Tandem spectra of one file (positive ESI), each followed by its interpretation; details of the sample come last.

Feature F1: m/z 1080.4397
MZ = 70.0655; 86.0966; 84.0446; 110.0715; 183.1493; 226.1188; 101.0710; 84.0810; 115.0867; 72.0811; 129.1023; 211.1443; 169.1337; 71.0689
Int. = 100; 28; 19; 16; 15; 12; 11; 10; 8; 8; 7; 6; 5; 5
Low-mass fragments fit 169.1337 C9H17N2O+, 129.1023 C6H13N2O+, 115.0867 C5H11N2O+, 110.0715 C5H8N3+, 101.0710 C4H9N2O+, 86.0966 C5H12N+, 84.0810 C5H10N+, 84.0446 C4H6NO+, 72.0811 C4H10N+, 70.0655 C4H8N+. Commonly read as 110.0715 (histidine immonium), 86.0966 (leucine or isoleucine immonium), 84.0446 (glutamate or glutamine fragment), though other structures fit. Elutes at 227 s.

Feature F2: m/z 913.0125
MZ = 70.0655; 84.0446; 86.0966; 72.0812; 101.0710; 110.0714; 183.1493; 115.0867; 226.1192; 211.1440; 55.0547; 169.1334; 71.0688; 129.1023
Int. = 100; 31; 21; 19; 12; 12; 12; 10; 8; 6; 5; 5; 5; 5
Low-mass fragments fit 115.0867 C5H11N2O+, 110.0714 C5H8N3+, 101.0710 C4H9N2O+, 86.0966 C5H12N+, 84.0446 C4H6NO+, 72.0812 C4H10N+, 70.0655 C4H8N+, 55.0547 C4H7+. Commonly read as 86.0966 (leucine or isoleucine immonium), 84.0446 (glutamate or glutamine fragment), 70.0655 (proline immonium), though other structures fit. Elutes at 238 s.

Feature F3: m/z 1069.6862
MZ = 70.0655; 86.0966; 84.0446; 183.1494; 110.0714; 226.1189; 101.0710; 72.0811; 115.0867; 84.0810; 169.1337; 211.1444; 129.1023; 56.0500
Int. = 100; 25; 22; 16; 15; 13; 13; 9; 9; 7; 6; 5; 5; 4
Low-mass fragments fit 169.1337 C9H17N2O+, 115.0867 C5H11N2O+, 110.0714 C5H8N3+, 101.0710 C4H9N2O+, 86.0966 C5H12N+, 84.0810 C5H10N+, 84.0446 C4H6NO+, 72.0811 C4H10N+, 70.0655 C4H8N+. Commonly read as 86.0966 (leucine or isoleucine immonium), 84.0446 (glutamate or glutamine fragment), 70.0655 (proline immonium), though other structures fit. Elutes at 240 s.

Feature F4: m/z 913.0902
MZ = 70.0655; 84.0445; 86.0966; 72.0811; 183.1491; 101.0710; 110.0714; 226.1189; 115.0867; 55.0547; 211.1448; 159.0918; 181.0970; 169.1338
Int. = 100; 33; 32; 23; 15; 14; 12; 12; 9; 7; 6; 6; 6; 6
Low-mass fragments fit 169.1338 C9H17N2O+, 159.0918 C10H11N2+, 115.0867 C5H11N2O+, 110.0714 C5H8N3+, 101.0710 C4H9N2O+, 86.0966 C5H12N+, 84.0445 C4H6NO+, 72.0811 C4H10N+, 70.0655 C4H8N+, 55.0547 C4H7+. Commonly read as 86.0966 (leucine or isoleucine immonium), 84.0445 (glutamate or glutamine fragment), 70.0655 (proline immonium), though other structures fit. Elutes at 246 s.

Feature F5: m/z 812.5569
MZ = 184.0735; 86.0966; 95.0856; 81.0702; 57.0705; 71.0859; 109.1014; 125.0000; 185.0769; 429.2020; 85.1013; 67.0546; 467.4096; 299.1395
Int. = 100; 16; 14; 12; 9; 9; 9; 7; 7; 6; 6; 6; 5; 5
Low-mass fragments fit 109.1014 C8H13+, 95.0856 C7H11+, 86.0966 C5H12N+, 85.1013 C6H13+, 81.0702 C6H9+, 71.0859 C5H11+, 67.0546 C5H7+. Elutes at 429 s.

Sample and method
Organism or sample type: Homo sapiens
Mass spectrometer: Q Exactive
Sample: material: human milk
